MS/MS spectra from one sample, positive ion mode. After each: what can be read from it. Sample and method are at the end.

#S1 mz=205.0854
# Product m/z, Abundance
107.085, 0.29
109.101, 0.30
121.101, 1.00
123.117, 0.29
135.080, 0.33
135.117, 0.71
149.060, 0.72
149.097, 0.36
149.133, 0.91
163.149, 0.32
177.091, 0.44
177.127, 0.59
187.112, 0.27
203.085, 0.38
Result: Ion formula probably C12H13O3+. Elutes at 13.7 min.

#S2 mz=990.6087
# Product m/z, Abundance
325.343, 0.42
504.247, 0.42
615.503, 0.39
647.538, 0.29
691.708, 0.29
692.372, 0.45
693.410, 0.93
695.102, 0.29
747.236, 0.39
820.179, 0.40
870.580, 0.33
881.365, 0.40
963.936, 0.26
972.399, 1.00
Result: Ion formula probably C58H90NO8P2+. Another ion of the same compound would help confirm this. Elutes at 13.8 min.

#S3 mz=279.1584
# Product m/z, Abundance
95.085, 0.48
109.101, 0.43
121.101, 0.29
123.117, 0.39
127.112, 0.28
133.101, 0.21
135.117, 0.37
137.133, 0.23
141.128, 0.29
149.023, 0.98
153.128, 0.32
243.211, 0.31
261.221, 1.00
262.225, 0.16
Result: Composition C16H23O4+; not identified further. Elutes at 13.5 min.
Peaks:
  95.085 = C7H11+
  109.101 = C8H13+
  121.101 = C9H13+
  123.117 = C9H15+
  127.112 = C8H15O+
  133.101 = C10H13+
  135.117 = C10H15+
  137.133 = C10H17+
  141.128 = C9H17O+
  149.023 = C8H5O3+
  153.128 = C10H17O+

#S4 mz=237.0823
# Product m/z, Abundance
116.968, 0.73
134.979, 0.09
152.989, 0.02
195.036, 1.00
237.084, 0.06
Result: Probably not a sample metabolite as such: calcium adduct ion, CaC8H21O3S+. Elutes at 13.4 min.

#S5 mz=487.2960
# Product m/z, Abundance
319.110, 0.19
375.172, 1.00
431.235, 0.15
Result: [M+H]+ of C29H43O4P; best candidate, uncertain: CC(C)(C)c1cc2c(c(C(C)(C)C)c1)OP(=O)(O)Oc1c(cc(C(C)(C)C)cc1C(C)(C)C)C2. Likely class: Organic phosphoric acids and derivatives. Elutes at 13.5 min.
Chance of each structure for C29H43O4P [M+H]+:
  54% CC(C)(C)c1cc2c(c(C(C)(C)C)c1)OP(=O)(O)Oc1c(cc(C(C)(C)C)cc1C(C)(C)C)C2
  4% CC(C)(C)c1ccc2c(C(C)(C)C)c1Cc1c(C(C)(C)C)ccc(c1C(C)(C)C)OP(=O)(O)O2
  4% COP1(=O)Oc2c(cc(C(C)(C)C)cc2C(C)(C)C)-c2cc(C(C)(C)C)cc(C(C)(C)C)c2O1
  4% CC(C)(C)c1cc2c(c(C(C)(C)C)c1)Cc1c(cc(C(C)(C)C)cc1C(C)(C)C)OP(=O)(O)O2
  34% not listed
Peaks:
  319.110 = C17H20O4P+
  375.172 = C21H28O4P+
  431.235 = C25H36O4P+

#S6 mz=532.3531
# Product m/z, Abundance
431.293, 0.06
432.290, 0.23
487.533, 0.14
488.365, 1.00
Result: Losses from the precursor: CO2 to 488.365. Candidate ion formulas, none certain: C31H51NO4P+ (score 0.71, explains 61%). Top candidate: [M+H]+ of C31H50NO4P. Elutes at 14.0 min.

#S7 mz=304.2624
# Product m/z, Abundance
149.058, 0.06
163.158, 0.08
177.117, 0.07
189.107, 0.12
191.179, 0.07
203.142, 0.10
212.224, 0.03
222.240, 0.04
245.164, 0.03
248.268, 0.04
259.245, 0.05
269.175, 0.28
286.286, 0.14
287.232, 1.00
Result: Ion formula probably C20H34NO+. Elutes at 13.4 min.

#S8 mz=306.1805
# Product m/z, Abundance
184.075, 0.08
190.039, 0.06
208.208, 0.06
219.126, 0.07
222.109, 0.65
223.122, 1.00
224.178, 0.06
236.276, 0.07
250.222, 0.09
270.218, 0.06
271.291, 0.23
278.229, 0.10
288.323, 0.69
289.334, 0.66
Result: Ion formula probably C16H24N3O3+. Elutes at 13.6 min.

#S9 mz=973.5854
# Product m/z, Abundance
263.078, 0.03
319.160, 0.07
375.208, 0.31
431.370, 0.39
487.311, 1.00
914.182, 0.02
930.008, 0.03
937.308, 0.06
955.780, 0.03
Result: Likely formula C29H43O4P ([2M+H]+, ion C58H87O8P2+). Another ion of the same compound would help confirm this. Elutes at 14.2 min.
Peaks:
  375.208 = C22H32O3P+

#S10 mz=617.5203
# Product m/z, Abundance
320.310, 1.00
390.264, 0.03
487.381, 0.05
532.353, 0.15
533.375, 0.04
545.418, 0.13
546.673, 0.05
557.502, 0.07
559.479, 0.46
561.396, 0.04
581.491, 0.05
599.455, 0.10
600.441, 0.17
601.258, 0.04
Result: Ion formula probably C36H70N2NaO4+. Another ion of the same compound would help confirm this. Elutes at 13.9 min.

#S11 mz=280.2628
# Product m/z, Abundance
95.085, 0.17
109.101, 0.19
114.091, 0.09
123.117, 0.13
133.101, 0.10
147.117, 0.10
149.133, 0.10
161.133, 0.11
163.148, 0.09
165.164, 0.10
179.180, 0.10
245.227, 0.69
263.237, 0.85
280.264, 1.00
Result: Tentatively the lipid FA 18:2 amide (C18H33NO, [M+H]+). Elutes at 13.5 min.
Peaks:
  95.085 = C7H11+
  109.101 = C8H13+
  114.091 = C6H12NO+
  123.117 = C9H15+
  133.101 = C10H13+
  147.117 = C11H15+
  149.133 = C11H17+
  163.148 = C12H19+
  165.164 = C12H21+
  179.180 = C13H23+
  245.227 = C18H29+
  263.237 = C18H31O+
  280.264 = precursor

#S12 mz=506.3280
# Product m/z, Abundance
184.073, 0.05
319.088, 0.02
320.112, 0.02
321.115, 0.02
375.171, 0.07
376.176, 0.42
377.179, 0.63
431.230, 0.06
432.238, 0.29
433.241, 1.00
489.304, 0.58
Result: Losses from the precursor: NH3 to 489.304. Candidate ion formulas, none certain: C29H48NO4S+ (score 0.52, explains 49%); C23H49NNaO9+ (score 0.12, explains 51%). Assuming C29H48NO4S+: assigned ions: 489.304 C29H45O4S+, 433.241 C25H37O4S+, 377.179 C21H29O4S+. Elutes at 13.8 min.

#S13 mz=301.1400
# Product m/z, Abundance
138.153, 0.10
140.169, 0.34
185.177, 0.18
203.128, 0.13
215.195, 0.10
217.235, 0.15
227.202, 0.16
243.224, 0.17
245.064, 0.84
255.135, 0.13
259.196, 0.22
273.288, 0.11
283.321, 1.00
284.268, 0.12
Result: Composition C16H22NaO4+; not identified further. A better scan would help confirm this. Some main peaks are unassigned, so the spectrum may be mixed. Elutes at 13.6 min.

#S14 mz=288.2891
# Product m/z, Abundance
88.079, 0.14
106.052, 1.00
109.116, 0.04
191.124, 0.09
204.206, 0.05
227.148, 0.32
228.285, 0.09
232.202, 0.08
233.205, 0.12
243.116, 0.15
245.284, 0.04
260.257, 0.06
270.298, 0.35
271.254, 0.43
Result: Ion formula probably C17H38NO2+. Some main peaks are unassigned, so the spectrum may be mixed. Elutes at 13.8 min.

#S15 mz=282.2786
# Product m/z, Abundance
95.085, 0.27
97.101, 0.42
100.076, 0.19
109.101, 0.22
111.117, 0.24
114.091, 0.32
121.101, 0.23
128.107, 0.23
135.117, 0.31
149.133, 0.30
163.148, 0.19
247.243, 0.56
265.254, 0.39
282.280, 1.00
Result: Tentatively the lipid FA 18:1 amide (C18H35NO, [M+H]+). Elutes at 13.5 min.
Peaks:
  95.085 = C7H11+
  97.101 = C7H13+
  100.076 = C5H10NO+
  109.101 = C8H13+
  111.117 = C8H15+
  114.091 = C6H12NO+
  121.101 = C9H13+
  128.107 = C7H14NO+
  135.117 = C10H15+
  149.133 = C11H17+
  247.243 = C18H31+
  282.280 = precursor

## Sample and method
Source: Homo sapiens
Mass spectrometer: LTQ Orbitrap Velos
Treatment: mock infection
Material: Calu-3 2B4 cells
Time: 7 hours
Method: lipidomics, positive mode
Title: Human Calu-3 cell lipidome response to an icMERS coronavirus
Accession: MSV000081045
